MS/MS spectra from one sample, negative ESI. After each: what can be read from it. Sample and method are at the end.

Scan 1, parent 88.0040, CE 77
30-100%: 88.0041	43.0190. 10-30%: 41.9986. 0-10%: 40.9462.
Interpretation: Ion formula C2H2NO3-; adduct and structure open. Eluted at 5.5 min.

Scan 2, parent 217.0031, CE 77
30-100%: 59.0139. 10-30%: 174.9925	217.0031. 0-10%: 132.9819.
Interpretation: Mass differences fit C2H2O to 174.9925. By mass alone: 59.0139 C2H3O2-. Formula: undetermined. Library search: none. Eluted at 5.5 min.

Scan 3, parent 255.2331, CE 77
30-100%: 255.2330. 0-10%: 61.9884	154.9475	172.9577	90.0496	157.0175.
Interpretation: Best ion formula, uncertain: C16H31O2-. Eluted at 5.5 min.

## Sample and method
Species: Mus musculus
Instrument: Thermo orbitrap exploris 240
Study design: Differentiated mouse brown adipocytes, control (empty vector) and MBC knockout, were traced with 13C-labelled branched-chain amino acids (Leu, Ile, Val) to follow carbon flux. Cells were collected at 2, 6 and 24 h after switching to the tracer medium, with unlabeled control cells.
Material: differentiated brown adipocytes
Genotype: MBC knockout
Treatment: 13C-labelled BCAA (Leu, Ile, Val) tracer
Time: 2 h
Sample metadata: Cell
Dataset: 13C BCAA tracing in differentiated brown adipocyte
